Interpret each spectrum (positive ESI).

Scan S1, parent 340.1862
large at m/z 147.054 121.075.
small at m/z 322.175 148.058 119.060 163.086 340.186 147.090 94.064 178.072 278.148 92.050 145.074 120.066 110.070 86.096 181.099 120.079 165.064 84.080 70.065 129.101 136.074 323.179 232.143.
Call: Ion C16H26N3O5+, likely [M+H]+ of C16H25N3O5; structure open. This scan alone may not settle the call. Confidence 0.73. RT 2.6 min.
Assigned peaks: 340.186: C16H26N3O5+ (precursor) | 322.175: C16H24N3O4+ | 178.072: C6H12NO5+ | 163.086: C9H11N2O+ | 147.090: C9H11N2+ | 147.054: C8H7N2O+ | 121.075: C7H9N2+ | 119.060: C7H7N2+ | 94.064: C6H8N+

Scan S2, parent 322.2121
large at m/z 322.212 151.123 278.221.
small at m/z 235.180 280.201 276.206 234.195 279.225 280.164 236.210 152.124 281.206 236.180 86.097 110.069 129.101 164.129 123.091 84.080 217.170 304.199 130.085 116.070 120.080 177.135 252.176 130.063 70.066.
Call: Tentative composition C17H28N3O3+. This scan alone may not settle the call. Confidence 0.76. RT 2.6 min.
Assigned peaks: 322.212: C17H28N3O3+ (precursor) | 280.201: C15H26N3O2+ | 280.164: C14H22N3O3+ | 278.221: C16H28N3O+ | 276.206: C16H26N3O+ | 235.180: C14H23N2O+ | 234.195: C14H24N3+ | 217.170: C14H21N2+ | 151.123: C9H15N2+ | 129.101: C6H13N2O+ | 123.091: C7H11N2+ | 86.097: C5H12N+ | 84.080: C5H10N+
Candidates for C17H27N3O3 [M+H]+, with the chance of each: CC(=O)NC(CCCCNCCCCc1cccnc1)C(=O)O (in silico), p=0.12 | other, p=0.88

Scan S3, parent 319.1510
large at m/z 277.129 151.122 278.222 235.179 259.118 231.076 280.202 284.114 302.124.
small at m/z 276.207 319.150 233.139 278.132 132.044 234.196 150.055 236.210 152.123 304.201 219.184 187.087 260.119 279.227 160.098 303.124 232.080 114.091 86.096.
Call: Tentative composition C14H19N6O3+. This scan alone may not settle the call. Confidence 0.75. RT 2.7 min.
Assigned peaks: 319.150: C14H19N6O3+ (precursor) | 302.124: C14H16N5O3+ | 284.114: C14H14N5O2+ | 277.129: C13H17N4O3+ | 259.118: C13H15N4O2+ | 233.139: C12H17N4O+ | 231.076: C12H11N2O3+ | 187.087: C11H11N2O+ | 151.122: C9H15N2+ | 150.055: C8H8NO2+ | 132.044: C8H6NO+ | 114.091: C6H12NO+

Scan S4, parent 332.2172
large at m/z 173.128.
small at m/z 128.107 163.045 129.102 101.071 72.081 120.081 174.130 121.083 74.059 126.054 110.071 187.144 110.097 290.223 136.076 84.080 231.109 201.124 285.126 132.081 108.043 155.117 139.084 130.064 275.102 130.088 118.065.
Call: Ion C15H30N3O5+, likely [M+H]+ of C15H29N3O5; structure open. Confidence 0.96. RT 2.7 min.
Assigned peaks: 187.144: C9H19N2O2+ | 173.128: C8H17N2O2+ | 136.076: C8H10NO+ | 129.102: C6H13N2O+ | 128.107: C7H14NO+ | 126.054: C6H8NO2+ | 120.081: C8H10N+ | 110.097: C7H12N+ | 110.071: C5H8N3+ | 101.071: C4H9N2O+ | 74.059: C3H8NO+ | 72.081: C4H10N+
Candidates for C15H29N3O5 [M+H]+, with the chance of each: Thr-Val-Ile, CCC(C)C(NC(=O)C(NC(=O)C(N)C(C)O)C(C)C)C(=O)O, p=0.19 | Thr-Val-Leu, CC(C)CC(NC(=O)C(NC(=O)C(N)C(C)O)C(C)C)C(=O)O, p=0.17 | other, p=0.64

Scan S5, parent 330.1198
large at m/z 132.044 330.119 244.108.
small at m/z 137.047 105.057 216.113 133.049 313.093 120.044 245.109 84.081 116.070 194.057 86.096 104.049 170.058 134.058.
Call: Tentative composition C15H16N5O4+. This scan alone may not settle the call. Confidence 0.72. RT 2.8 min.
Assigned peaks: 330.119: C15H16N5O4+ (precursor) | 313.093: C15H13N4O4+ | 244.108: C13H14N3O2+ | 216.113: C12H14N3O+ | 132.044: C8H6NO+ | 120.044: C7H6NO+

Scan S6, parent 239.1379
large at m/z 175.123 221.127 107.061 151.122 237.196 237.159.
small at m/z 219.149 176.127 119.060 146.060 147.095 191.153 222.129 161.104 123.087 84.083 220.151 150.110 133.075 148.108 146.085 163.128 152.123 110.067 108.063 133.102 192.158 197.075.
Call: Ion C12H19N2O3+, likely [M+H]+ of C12H18N2O3; structure open. Likely class: Carboxylic acids and derivatives. This scan alone may not settle the call. Confidence 0.89. RT 2.8 min.
Assigned peaks: 221.127: C12H17N2O2+ | 175.123: C11H15N2+ | 151.122: C9H15N2+ | 146.060: C9H8NO+ | 133.075: C8H9N2+ | 119.060: C7H7N2+ | 107.061: C6H7N2+

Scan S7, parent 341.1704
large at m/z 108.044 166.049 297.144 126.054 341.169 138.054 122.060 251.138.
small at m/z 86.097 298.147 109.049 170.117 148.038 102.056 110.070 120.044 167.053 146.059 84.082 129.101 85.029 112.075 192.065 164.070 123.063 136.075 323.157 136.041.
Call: Tentative composition C16H25N2O6+. Possibly formed in the source. Confidence 0.85. RT 2.8 min.
Assigned peaks: 341.169: C16H25N2O6+ (precursor) | 297.144: C14H21N2O5+ | 251.138: C13H19N2O3+ | 170.117: C9H16NO2+ | 166.049: C8H8NO3+ | 148.038: C8H6NO2+ | 146.059: C9H8NO+ | 138.054: C7H8NO2+ | 126.054: C6H8NO2+ | 122.060: C7H8NO+ | 120.044: C7H6NO+ | 108.044: C6H6NO+ | 102.056: C4H8NO2+ | 86.097: C5H12N+ | 84.082: C5H10N+

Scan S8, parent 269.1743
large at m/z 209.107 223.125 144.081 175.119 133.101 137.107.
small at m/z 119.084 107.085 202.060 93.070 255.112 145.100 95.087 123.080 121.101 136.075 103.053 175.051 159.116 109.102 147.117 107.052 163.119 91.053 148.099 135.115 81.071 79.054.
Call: Ion formula C15H25O4+; adduct and structure open. This scan alone may not settle the call. Much of the strong signal is not assigned to this ion. RT 3.0 min.

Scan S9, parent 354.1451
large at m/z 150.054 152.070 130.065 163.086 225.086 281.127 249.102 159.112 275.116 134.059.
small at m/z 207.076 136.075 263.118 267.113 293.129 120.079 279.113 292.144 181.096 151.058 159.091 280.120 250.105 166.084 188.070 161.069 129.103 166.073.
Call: Ion C19H20N3O4+, likely [M+H]+ of C19H19N3O4; structure open. Confidence 0.86. RT 3.0 min.
Assigned peaks: 293.129: C18H17N2O2+ | 292.144: C18H18N3O+ | 281.127: C17H17N2O2+ | 279.113: C17H15N2O2+ | 275.116: C18H15N2O+ | 267.113: C16H15N2O2+ | 263.118: C17H15N2O+ | 249.102: C16H13N2O+ | 225.086: C10H13N2O4+ | 207.076: C10H11N2O3+ | 188.070: C11H10NO2+ | 181.096: C9H13N2O2+ | 163.086: C9H11N2O+ | 159.091: C10H11N2+ | 152.070: C8H10NO2+ | 150.054: C8H8NO2+ | 136.075: C8H10NO+ | 134.059: C8H8NO+ | 130.065: C9H8N+ | 129.103: C6H13N2O+ | 120.079: C8H10N+
Candidates for C19H19N3O4 [M+H]+, with the chance of each: Cc1ncc(CO)c(C2NC(C(=O)O)Cc3c2[nH]c2ccccc32)c1O, p=0.46 | Cc1ncc(CO)c(C=NC(Cc2c[nH]c3ccccc23)C(=O)O)c1O, p=0.09 | O=C(O)C1=CC(=CC=NC(Cc2c[nH]c3ccccc23)C(=O)O)CCN1, p=0.03 | other, p=0.42

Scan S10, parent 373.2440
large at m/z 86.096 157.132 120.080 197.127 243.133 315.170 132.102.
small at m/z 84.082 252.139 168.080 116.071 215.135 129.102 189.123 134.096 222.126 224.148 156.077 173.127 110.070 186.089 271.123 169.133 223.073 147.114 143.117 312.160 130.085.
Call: Ion C17H33N4O5+, likely [M+H]+ of C17H32N4O5; structure open. This scan alone may not settle the call. Confidence 0.86. RT 3.3 min.
Assigned peaks: 243.133: C11H19N2O4+ | 197.127: C10H17N2O2+ | 189.123: C8H17N2O3+ | 169.133: C9H17N2O+ | 168.080: C12H10N+ | 157.132: C8H17N2O+ | 156.077: C6H10N3O2+ | 143.117: C7H15N2O+ | 134.096: C9H12N+ | 132.102: C6H14NO2+ | 130.085: C6H12NO2+ | 129.102: C6H13N2O+ | 120.080: C8H10N+ | 116.071: C5H10NO2+ | 110.070: C5H8N3+ | 86.096: C5H12N+

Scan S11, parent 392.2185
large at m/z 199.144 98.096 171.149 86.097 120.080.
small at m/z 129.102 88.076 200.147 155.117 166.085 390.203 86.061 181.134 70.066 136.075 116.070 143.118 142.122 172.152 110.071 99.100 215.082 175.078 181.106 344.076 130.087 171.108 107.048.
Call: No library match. Tentative formulas, best first: C20H30N3O5+ 0.19. By mass alone: 120.080 C8H10N+, 116.070 C5H10NO2+, 98.096 C6H12N+, 88.076 C4H10NO+, 86.097 C5H12N+, 86.061 C4H8NO+, 70.066 C4H8N+. RT 3.4 min.

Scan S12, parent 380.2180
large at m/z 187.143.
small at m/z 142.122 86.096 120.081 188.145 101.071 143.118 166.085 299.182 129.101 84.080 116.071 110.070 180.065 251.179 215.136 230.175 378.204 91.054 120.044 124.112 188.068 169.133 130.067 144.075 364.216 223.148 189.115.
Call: [M+H]+ of C19H29N3O5; a weak lead is Thr-Ile-Phe, CCC(C)C(NC(=O)C(N)C(C)O)C(=O)NC(Cc1ccccc1)C(=O)O or something close to it. Likely class: Polypeptides. Confidence 0.52. RT 3.4 min.
Assigned peaks: 230.175: C12H24NO3+ | 187.143: C9H19N2O2+ | 180.065: C9H10NO3+ | 169.133: C9H17N2O+ | 166.085: C9H12NO2+ | 143.118: C7H15N2O+ | 142.122: C8H16NO+ | 129.101: C6H13N2O+ | 124.112: C8H14N+ | 120.081: C8H10N+ | 120.044: C7H6NO+ | 116.071: C5H10NO2+ | 110.070: C5H8N3+ | 101.071: C4H9N2O+ | 91.054: C7H7+ | 86.096: C5H12N+ | 84.080: C5H10N+
Candidates for C19H29N3O5 [M+H]+, with the chance of each: Thr-Ile-Phe, CCC(C)C(NC(=O)C(N)C(C)O)C(=O)NC(Cc1ccccc1)C(=O)O, p=0.44 | Thr-Leu-Phe, CC(C)CC(NC(=O)C(N)C(C)O)C(=O)NC(Cc1ccccc1)C(=O)O, p=0.07 | other, p=0.49

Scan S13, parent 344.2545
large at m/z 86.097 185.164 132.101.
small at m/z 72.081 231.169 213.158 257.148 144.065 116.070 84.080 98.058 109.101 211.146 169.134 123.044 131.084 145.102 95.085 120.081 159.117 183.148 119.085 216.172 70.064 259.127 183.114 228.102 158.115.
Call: Ion C17H34N3O4+, likely [M+H]+ of C17H33N3O4; structure open. Confidence 0.79. RT 3.4 min.
Assigned peaks: 257.148: C12H21N2O4+ | 231.169: C11H23N2O3+ | 185.164: C10H21N2O+ | 183.148: C10H19N2O+ | 169.134: C9H17N2O+ | 159.117: C12H15+ | 145.102: C11H13+ | 144.065: C6H10NO3+ | 132.101: C6H14NO2+ | 123.044: C7H7O2+ | 120.081: C8H10N+ | 119.085: C9H11+ | 116.070: C5H10NO2+ | 109.101: C8H13+ | 95.085: C7H11+ | 86.097: C5H12N+ | 84.080: C5H10N+ | 72.081: C4H10N+ | 70.064: C4H8N+
Candidates for C17H33N3O4 [M+H]+, with the chance of each: Leu-Val-Leu, CC(C)CC(N)C(=O)NC(C(=O)NC(CC(C)C)C(=O)O)C(C)C, p=0.05 | Leu-Val-Ile, CCC(C)C(NC(=O)C(NC(=O)C(N)CC(C)C)C(C)C)C(=O)O, p=0.04 | Ile-Val-Leu, CCC(C)C(N)C(=O)NC(C(=O)NC(CC(C)C)C(=O)O)C(C)C, p=0.03 | Val-Ile-Leu, CCC(C)C(NC(=O)C(N)C(C)C)C(=O)NC(CC(C)C)C(=O)O, p=0.03 | other, p=0.85

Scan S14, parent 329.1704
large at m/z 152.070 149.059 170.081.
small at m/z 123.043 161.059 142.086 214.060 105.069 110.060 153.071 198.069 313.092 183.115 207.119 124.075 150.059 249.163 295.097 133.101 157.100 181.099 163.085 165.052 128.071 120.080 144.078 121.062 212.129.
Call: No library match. Tentative formulas, best first: C15H25N2O6+ 0.31. By mass alone: 133.101 C10H13+, 128.071 C6H10NO2+. RT 3.4 min.

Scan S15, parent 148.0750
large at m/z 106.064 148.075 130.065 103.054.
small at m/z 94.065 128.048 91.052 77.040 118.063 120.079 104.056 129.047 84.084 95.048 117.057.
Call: [M+H]+ of C9H9NO, probably O=C1CCc2ccccc2N1. Likely class: Quinolines and derivatives. Confidence 0.81. RT 3.5 min.
Assigned peaks: 148.075: C9H10NO+ (precursor) | 130.065: C9H8N+ | 120.079: C8H10N+ | 106.064: C7H8N+ | 103.054: C8H7+ | 95.048: C6H7O+ | 94.065: C6H8N+ | 77.040: C6H5+ phenyl
Candidates for C9H9NO [M+H]+, with the chance of each: O=C1CCc2ccccc2N1, p=0.81 | other, p=0.19

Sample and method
Species: Mus musculus
Mass spectrometer: maXis
Preparation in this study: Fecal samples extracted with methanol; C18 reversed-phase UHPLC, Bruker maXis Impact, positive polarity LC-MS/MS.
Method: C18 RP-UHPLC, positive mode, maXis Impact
Extract: methanol
Material: feces
Project: SEED Mouse Fecal
